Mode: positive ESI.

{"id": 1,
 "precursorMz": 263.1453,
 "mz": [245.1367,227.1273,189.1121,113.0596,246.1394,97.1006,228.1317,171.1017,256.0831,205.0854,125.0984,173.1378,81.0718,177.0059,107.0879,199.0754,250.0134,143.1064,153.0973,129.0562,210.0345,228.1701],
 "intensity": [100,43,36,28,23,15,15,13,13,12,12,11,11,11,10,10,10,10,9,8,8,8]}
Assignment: Ion formula probably C12H23O6+. A better scan would help confirm this. Confidence 0.83. tR 3.0 min.
Peak formulas, by exact mass: m/z 97.1006 C7H13+ (loss of C5H10O6) | m/z 113.0596 C6H9O2+ (loss of C6H14O4) | m/z 129.0562 C6H9O3+ (loss of C6H14O3) | m/z 143.1064 C8H15O2+ (loss of C4H8O4) | m/z 171.1017 C9H15O3+ (loss of C3H8O3) | m/z 189.1121 C9H17O4+ (loss of C3H6O2) | m/z 227.1273 C12H19O4+ (loss of 2 H2O) | m/z 245.1367 C12H21O5+ (loss of H2O)

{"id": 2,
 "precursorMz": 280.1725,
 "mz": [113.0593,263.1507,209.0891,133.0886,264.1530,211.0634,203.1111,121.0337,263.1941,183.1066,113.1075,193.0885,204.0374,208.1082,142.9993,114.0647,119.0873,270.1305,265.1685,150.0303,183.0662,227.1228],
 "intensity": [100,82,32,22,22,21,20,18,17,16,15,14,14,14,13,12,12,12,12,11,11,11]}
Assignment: Ion formula probably C12H26NO6+. A better scan would help confirm this. Confidence 0.73. tR 3.1 min.
Peak formulas, by exact mass: m/z 113.0593 C6H9O2+ (loss of C6H17NO4) | m/z 119.0873 C9H11+ (loss of C3H15NO6) | m/z 263.1507 C12H23O6+ (loss of NH3)

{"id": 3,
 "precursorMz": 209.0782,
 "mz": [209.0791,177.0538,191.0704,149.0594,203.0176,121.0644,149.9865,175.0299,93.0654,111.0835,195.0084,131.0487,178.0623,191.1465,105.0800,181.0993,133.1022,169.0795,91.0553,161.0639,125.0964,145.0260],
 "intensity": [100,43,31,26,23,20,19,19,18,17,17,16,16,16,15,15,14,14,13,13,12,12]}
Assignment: Ion formula C11H13O4+; adduct and structure open. A better scan would help confirm this. tR 3.1 min.

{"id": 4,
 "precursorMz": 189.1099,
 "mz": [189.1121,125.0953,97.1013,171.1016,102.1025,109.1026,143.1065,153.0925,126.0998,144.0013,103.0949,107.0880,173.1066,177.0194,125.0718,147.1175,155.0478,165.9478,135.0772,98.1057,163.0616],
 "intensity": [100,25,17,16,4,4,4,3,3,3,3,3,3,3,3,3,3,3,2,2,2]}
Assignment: Tentatively Azelaic acid, O=C(O)CCCCCCCC(=O)O (C9H16O4, [M+H]+). A better scan would help confirm this. Confidence 0.64. tR 3.1 min.
Peak formulas, by exact mass: m/z 97.1013 C7H13+ (loss of C2H4O4) | m/z 109.1026 C8H13+ (loss of CH4O4) | m/z 125.0953 C8H13O+ (loss of CH2O2 + H2O) | m/z 143.1065 C8H15O2+ (loss of CH2O2) | m/z 153.0925 C9H13O2+ (loss of 2 H2O) | m/z 171.1016 C9H15O3+ (loss of H2O) | m/z 189.1121 precursor
Chance of each structure for C9H16O4 [M+H]+: Azelaic acid, O=C(O)CCCCCCCC(=O)O, p=64% | none of these, p=36%

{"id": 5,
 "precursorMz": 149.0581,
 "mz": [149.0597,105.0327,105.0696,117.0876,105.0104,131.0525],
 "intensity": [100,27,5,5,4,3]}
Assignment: Likely formula C9H8O2 ([M+H]+, ion C9H9O2+). Confidence 0.76. tR 3.3 min.
Peak formulas, by exact mass: m/z 105.0327 C7H5O+ (loss of C2H4O) | m/z 105.0696 C8H9+ (loss of CO2) | m/z 149.0597 precursor
Chance of each structure for C9H8O2 [M+H]+: Cinnamic acid, O=C(O)C=Cc1ccccc1, p=44% | Vinyl benzoate, C=COC(=O)c1ccccc1, p=4% | none of these, p=52%

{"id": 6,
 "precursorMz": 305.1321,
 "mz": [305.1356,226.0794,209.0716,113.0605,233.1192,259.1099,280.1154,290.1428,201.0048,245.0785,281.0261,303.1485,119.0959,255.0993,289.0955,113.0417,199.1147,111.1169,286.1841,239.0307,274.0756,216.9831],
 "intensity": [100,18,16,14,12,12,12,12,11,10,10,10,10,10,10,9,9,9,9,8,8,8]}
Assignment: Ion formula probably C15H22NaO5+. This ion alone may not settle the call. tR 3.4 min.

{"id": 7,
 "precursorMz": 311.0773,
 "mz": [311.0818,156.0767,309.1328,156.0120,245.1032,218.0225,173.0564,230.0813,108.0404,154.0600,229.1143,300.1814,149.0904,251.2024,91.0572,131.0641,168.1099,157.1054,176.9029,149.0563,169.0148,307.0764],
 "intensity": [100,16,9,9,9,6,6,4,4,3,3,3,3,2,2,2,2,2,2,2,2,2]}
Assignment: Tentatively Sulfadimethoxine, COc1cc(NS(=O)(=O)c2ccc(N)cc2)nc(OC)n1 (C12H14N4O4S, [M+H]+). Confidence 0.58. tR 3.4 min.
Peak formulas, by exact mass: m/z 91.0572 C4H11S+ | m/z 131.0641 C5H11N2S+ (loss of C7H4N2O4) | m/z 149.0563 C4H9N2O4+ (loss of C8H6N2S) | m/z 154.0600 C6H8N3O2+ (loss of C6H7NO2S) | m/z 156.0120 C6H6NO2S+ (loss of C6H9N3O2) | m/z 156.0767 C6H10N3O2+ (loss of C6H5NO2S) | m/z 173.0564 C6H9N2O4+ (loss of C6H6N2S) | m/z 218.0225 C6H8N3O4S+ (loss of C6H7N) | m/z 245.1032 C12H13N4O2+ (loss of H2O2S) | m/z 311.0818 precursor
Chance of each structure for C12H14N4O4S [M+H]+: Sulfadimethoxine, COc1cc(NS(=O)(=O)c2ccc(N)cc2)nc(OC)n1, p=58% | Sulfadoxine, COc1ncnc(NS(=O)(=O)c2ccc(N)cc2)c1OC, p=5% | sulphamoprine, COc1cc(OC)nc(NS(=O)(=O)c2ccc(N)cc2)n1, p=4% | none of these, p=33%

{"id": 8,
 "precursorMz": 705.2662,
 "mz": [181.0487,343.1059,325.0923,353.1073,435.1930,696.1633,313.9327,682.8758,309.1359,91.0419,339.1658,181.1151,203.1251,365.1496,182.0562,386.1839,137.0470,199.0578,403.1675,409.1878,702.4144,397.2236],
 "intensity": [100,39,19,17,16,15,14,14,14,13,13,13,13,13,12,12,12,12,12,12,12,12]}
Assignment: Ion formula probably C35H45O15+. A better scan would help confirm this. Confidence 0.67. tR 3.5 min.
Peak formulas, by exact mass: m/z 181.0487 C9H9O4+ | m/z 309.1359 C16H21O6+ | m/z 325.0923 C15H17O8+ | m/z 339.1658 C14H27O9+ | m/z 343.1059 C15H19O9+ | m/z 353.1073 C13H21O11+ | m/z 365.1496 C26H21O2+ | m/z 397.2236 C21H33O7+ | m/z 409.1878 C21H29O8+
Chance of each structure for C35H44O15 [M+H]+: COc1cc(CC(CO)C(CO)Cc2ccc(OC3OC(COC(=O)c4cc(OC)c(O)c(OC)c4)C(O)C(O)C3O)c(OC)c2)ccc1O (in silico), p=10% | none of these, p=90%

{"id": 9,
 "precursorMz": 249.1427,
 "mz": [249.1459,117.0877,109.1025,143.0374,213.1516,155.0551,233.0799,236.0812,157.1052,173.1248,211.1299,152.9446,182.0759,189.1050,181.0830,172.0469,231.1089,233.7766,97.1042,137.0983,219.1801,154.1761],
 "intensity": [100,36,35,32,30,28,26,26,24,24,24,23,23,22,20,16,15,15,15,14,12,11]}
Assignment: Ion formula probably C13H22NaO3+. This ion alone may not settle the call. Some main peaks are unassigned, so the spectrum may be mixed. tR 3.6 min.

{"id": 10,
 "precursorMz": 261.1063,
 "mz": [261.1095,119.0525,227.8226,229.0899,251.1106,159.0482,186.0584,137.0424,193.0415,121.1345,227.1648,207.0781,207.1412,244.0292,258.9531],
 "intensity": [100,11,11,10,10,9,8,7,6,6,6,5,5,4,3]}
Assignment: Ion formula probably C13H18NaO4+. This ion alone may not settle the call. tR 3.9 min.

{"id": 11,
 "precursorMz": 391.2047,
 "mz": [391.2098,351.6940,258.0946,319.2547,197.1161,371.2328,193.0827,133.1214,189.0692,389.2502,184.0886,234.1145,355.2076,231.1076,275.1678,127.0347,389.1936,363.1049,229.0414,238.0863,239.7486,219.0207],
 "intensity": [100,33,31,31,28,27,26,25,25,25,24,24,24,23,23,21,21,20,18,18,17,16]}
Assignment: By mass alone: 133.1214 C7H17O2+. tR 4.0 min.

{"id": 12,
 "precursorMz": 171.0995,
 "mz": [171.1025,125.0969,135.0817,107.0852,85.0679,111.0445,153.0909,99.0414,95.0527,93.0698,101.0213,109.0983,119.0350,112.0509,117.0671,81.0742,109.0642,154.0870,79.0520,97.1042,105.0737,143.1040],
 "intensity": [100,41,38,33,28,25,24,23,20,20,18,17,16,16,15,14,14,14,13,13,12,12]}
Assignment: Ion formula probably C9H15O3+. tR 4.1 min.

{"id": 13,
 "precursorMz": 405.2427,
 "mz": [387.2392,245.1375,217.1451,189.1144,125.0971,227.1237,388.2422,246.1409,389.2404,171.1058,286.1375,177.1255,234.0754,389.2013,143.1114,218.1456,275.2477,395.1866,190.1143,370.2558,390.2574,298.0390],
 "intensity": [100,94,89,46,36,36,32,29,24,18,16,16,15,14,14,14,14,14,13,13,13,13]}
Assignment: Ion formula probably C20H37O8+. tR 4.1 min.
Peak formulas, by exact mass: m/z 125.0971 C8H13O+ | m/z 177.1255 C12H17O+ | m/z 189.1144 C9H17O4+ | m/z 217.1451 C11H21O4+ (loss of C9H16O4) | m/z 245.1375 C12H21O5+ (loss of C8H16O3) | m/z 387.2392 C20H35O7+ (loss of H2O)

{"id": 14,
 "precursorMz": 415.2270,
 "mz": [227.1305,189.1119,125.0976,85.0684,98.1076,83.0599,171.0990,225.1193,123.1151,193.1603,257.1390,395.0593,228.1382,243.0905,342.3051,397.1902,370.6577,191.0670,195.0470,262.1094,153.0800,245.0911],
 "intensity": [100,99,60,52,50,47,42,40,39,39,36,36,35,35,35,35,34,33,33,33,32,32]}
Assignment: Ion formula probably C21H35O8+. A better scan would help confirm this. Some main peaks are unassigned, so the spectrum may be mixed. tR 4.3 min.

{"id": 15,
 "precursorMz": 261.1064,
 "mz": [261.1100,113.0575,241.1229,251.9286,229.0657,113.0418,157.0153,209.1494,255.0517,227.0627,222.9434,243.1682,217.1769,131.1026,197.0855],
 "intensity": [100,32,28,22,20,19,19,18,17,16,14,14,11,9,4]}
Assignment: Ion formula probably C13H18NaO4+. This ion alone may not settle the call. Some main peaks are unassigned, so the spectrum may be mixed. tR 4.7 min.

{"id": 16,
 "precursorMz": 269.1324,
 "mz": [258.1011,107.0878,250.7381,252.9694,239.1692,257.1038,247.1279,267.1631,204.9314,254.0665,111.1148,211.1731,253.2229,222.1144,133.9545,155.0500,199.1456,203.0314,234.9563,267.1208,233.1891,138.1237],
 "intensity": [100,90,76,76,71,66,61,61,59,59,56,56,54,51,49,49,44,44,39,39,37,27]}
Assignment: Ion formula C12H22NaO5+; adduct and structure open. This ion alone may not settle the call. tR 4.8 min.

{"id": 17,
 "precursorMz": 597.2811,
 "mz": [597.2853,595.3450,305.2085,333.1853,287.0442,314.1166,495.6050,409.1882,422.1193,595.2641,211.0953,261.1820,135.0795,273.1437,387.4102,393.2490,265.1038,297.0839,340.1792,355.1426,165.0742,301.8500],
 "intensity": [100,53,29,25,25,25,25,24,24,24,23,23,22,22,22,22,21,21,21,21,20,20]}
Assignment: Ion formula probably C28H46NaO12+. This ion alone may not settle the call. Confidence 0.51. tR 4.9 min.
Peak formulas, by exact mass: m/z 165.0742 C6H13O5+ | m/z 273.1437 C15H22NaO3+ | m/z 297.0839 C10H17O10+ | m/z 333.1853 C14H30NaO7+ | m/z 355.1426 C17H23O8+ | m/z 393.2490 C19H37O8+ | m/z 597.2853 precursor

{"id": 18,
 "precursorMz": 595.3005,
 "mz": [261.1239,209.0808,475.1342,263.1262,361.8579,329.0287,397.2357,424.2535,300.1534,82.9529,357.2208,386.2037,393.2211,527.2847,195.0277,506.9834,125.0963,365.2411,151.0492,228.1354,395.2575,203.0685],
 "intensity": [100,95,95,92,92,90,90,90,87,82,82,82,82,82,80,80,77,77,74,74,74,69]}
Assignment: Ion formula probably C29H48NaO11+. This ion alone may not settle the call. Confidence 0.51. tR 5.0 min.
Peak formulas, by exact mass: m/z 125.0963 C8H13O+ | m/z 357.2208 C17H34NaO6+ | m/z 365.2411 C23H34NaO2+ | m/z 393.2211 C20H34NaO6+ | m/z 397.2357 C23H34NaO4+ (loss of C6H14O7)

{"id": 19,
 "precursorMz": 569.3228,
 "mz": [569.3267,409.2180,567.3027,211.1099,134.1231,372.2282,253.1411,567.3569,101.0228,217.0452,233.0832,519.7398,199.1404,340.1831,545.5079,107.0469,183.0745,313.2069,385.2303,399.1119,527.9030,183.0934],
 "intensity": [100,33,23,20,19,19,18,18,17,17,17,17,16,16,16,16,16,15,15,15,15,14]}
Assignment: Ion formula probably C28H50NaO10+. This ion alone may not settle the call. tR 5.0 min.

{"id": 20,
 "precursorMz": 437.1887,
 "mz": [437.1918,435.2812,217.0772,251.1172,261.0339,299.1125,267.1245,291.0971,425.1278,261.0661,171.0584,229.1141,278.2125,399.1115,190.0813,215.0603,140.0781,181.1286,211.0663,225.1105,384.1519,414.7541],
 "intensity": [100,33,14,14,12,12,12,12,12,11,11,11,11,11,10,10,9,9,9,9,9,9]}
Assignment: Ion formula probably C24H30NaO6+. This ion alone may not settle the call. tR 5.2 min.

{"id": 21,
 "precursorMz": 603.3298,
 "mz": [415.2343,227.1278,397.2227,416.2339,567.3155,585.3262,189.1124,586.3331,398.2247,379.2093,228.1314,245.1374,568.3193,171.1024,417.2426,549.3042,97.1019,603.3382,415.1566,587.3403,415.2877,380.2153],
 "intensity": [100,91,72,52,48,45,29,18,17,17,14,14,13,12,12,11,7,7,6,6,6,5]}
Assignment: Ion formula probably C30H51O12+. tR 5.2 min.
Peak formulas, by exact mass: m/z 97.1019 C7H13+ | m/z 171.1024 C9H15O3+ | m/z 189.1124 C9H17O4+ | m/z 227.1278 C12H19O4+ | m/z 245.1374 C12H21O5+ | m/z 379.2093 C21H31O6+ | m/z 397.2227 C21H33O7+ | m/z 415.1566 C19H27O10+ (loss of C11H24O2) | m/z 415.2343 C21H35O8+ (loss of C9H16O4) | m/z 549.3042 C30H45O9+ (loss of 3 H2O) | m/z 567.3155 C30H47O10+ (loss of 2 H2O) | m/z 585.3262 C30H49O11+ (loss of H2O) | m/z 603.3382 precursor

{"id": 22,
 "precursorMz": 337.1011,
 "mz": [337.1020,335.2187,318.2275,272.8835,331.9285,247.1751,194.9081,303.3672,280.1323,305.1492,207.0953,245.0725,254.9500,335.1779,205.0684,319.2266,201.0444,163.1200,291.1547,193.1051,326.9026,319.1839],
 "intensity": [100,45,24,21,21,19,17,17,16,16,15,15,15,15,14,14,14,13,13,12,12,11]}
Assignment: Ion formula probably C18H18NaO5+. This ion alone may not settle the call. Some main peaks are unassigned, so the spectrum may be mixed. tR 5.3 min.

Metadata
Instrument: maXis
Run type: blank
Method: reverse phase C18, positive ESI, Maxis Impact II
Data set: Lululemon clothes study
